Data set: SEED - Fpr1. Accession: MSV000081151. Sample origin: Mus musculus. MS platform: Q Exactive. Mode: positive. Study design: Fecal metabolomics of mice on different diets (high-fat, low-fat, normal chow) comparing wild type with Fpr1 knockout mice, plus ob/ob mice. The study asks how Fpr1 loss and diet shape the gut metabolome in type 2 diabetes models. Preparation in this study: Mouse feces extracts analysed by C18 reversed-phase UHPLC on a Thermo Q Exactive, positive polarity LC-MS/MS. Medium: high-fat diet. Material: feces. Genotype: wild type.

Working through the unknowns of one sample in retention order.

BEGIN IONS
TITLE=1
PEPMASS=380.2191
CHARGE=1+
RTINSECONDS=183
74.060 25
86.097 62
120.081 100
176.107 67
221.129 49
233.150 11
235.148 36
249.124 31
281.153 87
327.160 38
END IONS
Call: Low-mass fragments fit 120.081 C8H10N+, 86.097 C5H12N+, 74.060 C3H8NO+. Possible markers: 120.081 (phenylalanine immonium), 86.097 (leucine or isoleucine immonium). No confident formula. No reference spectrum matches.

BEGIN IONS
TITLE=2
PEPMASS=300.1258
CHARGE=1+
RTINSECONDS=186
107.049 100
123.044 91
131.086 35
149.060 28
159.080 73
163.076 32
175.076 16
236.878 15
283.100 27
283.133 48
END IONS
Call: Best ion formula, uncertain: C14H22NO4S+. (p = 0.57).
Fragment ions: 107.049 C7H7O+ (loss of C7H15NO3S) | 123.044 C7H7O2+ (loss of C7H15NO2S) | 131.086 C10H11+ (loss of C4H11NO4S) | 149.060 C9H9O2+ (loss of C5H13NO2S) | 159.080 C11H11O+ (loss of C3H11NO3S) | 163.076 C10H11O2+ (loss of C4H11NO2S) | 175.076 C11H11O2+ (loss of C3H11NO2S) | 283.100 C14H19O4S+ (loss of NH3)

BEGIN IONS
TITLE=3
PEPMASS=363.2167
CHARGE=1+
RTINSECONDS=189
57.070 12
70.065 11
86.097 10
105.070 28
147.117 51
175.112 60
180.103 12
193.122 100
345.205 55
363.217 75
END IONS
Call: Low-mass fragments fit 147.117 C11H15+, 105.070 C8H9+, 86.097 C5H12N+, 70.065 C4H8N+, 57.070 C4H9+. No confident formula. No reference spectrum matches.

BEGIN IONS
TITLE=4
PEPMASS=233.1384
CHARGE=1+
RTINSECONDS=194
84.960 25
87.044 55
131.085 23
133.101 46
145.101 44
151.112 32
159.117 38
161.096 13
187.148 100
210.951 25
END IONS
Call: Best ion formula, uncertain: C11H21O5+.

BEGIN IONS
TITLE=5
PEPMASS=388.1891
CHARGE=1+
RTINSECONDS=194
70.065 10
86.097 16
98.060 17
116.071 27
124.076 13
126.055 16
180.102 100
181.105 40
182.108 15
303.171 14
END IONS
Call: Low-mass fragments fit 126.055 C6H8NO2+, 124.076 C7H10NO+, 116.071 C5H10NO2+, 98.060 C5H8NO+, 86.097 C5H12N+, 70.065 C4H8N+. Possible markers: 86.097 (leucine or isoleucine immonium). No confident formula. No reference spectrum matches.

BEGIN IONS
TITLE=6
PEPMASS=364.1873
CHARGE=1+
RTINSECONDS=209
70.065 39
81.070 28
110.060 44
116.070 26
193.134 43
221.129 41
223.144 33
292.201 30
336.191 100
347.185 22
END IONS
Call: Low-mass fragments fit 116.070 C5H10NO2+, 110.060 C6H8NO+, 81.070 C6H9+, 70.065 C4H8N+. Possible markers: 70.065 (proline immonium). No confident formula. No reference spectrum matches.

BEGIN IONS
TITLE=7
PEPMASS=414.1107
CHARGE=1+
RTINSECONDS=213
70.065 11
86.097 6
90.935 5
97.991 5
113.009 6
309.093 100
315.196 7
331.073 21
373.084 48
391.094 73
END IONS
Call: Low-mass fragments fit 86.097 C5H12N+, 70.065 C4H8N+. No confident formula. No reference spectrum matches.

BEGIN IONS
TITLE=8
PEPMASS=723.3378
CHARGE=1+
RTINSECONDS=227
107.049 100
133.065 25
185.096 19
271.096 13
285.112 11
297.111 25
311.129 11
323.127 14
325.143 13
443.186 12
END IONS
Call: Formula candidates: C40H51O12+ (96% of fragment height). If right, neutral C40H50O12, [M+H]+. If C40H51O12+: fragment formulas: 443.186 C28H27O5+, 325.143 C20H21O4+, 323.127 C20H19O4+, 311.129 C19H19O4+, 297.111 C18H17O4+, 285.112 C17H17O4+, 271.096 C16H15O4+, 185.096 C13H13O+, 133.065 C9H9O+, 107.049 C7H7O+. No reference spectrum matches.

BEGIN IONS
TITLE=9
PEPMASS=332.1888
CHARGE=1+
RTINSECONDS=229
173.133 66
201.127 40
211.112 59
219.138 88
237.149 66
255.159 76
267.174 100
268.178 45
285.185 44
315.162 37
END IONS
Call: Best ion formula, uncertain: C16H30NO4S+. This scan alone may not settle the call. (p = 0.88).
Fragment ions: 173.133 C13H17+ (loss of C3H13NO4S) | 201.127 C14H17O+ (loss of C2H13NO3S) | 219.138 C14H19O2+ (loss of C2H11NO2S) | 237.149 C14H21O3+ (loss of C2H9NOS) | 255.159 C14H23O4+ (loss of C2H7NS) | 315.162 C16H27O4S+ (loss of NH3)

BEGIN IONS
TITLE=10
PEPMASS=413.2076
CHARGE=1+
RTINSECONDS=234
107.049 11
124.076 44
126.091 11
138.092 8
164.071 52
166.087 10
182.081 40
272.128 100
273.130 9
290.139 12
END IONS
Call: Best ion formula, uncertain: C23H29N2O5+. (p = 0.69).
Fragment ions: 107.049 C7H7O+ | 124.076 C7H10NO+ | 126.091 C7H12NO+ | 138.092 C8H12NO+ | 164.071 C9H10NO2+ | 166.087 C9H12NO2+ | 182.081 C9H12NO3+ | 272.128 C16H18NO3+ (loss of C7H11NO2) | 290.139 C16H20NO4+ (loss of C7H9NO)

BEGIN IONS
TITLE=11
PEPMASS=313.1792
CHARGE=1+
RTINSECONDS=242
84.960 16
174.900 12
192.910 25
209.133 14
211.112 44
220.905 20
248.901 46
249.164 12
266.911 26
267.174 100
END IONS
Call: Best ion formula, uncertain: C20H25O3+. Possibly formed in the source. (p = 0.61).
Fragment ions: 209.133 C16H17+ (loss of C4H8O3) | 211.112 C15H15O+ (loss of C5H10O2) | 249.164 C19H21+ (loss of CH2O2 + H2O) | 267.174 C19H23O+ (loss of CH2O2)

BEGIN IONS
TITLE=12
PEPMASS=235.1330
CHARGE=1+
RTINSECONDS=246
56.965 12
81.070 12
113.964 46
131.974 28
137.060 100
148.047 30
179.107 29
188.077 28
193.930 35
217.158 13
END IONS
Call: Composition C14H19O3+; not identified further.

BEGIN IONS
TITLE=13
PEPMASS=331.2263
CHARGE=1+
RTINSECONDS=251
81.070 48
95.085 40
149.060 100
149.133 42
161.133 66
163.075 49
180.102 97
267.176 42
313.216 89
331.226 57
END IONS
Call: Ion C21H31O3+, likely [M+H]+ of C21H30O3; structure open. (p = 0.82).
Fragment ions: 81.070 C6H9+ | 95.085 C7H11+ | 149.060 C9H9O2+ (loss of C12H22O) | 149.133 C11H17+ (loss of C10H14O3) | 161.133 C12H17+ (loss of C9H14O3) | 163.075 C10H11O2+ (loss of C11H20O) | 313.216 C21H29O2+ (loss of H2O) | 331.226 C21H31O3+ precursor

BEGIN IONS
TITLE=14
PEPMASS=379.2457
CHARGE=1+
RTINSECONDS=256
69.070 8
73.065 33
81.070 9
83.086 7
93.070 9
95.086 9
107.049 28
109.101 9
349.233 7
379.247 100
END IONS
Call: Low-mass fragments fit 109.101 C8H13+, 107.049 C7H7O+, 95.086 C7H11+, 93.070 C7H9+, 83.086 C6H11+, 81.070 C6H9+, 73.065 C4H9O+, 69.070 C5H9+. Formula candidates: C20H36NaO5+ (77% of fragment height). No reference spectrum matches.

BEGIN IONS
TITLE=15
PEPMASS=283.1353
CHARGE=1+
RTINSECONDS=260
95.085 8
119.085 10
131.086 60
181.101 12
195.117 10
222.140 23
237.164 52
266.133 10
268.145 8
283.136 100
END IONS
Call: Low-mass fragments fit 131.086 C10H11+, 119.085 C9H11+, 95.085 C7H11+. No confident formula. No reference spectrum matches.
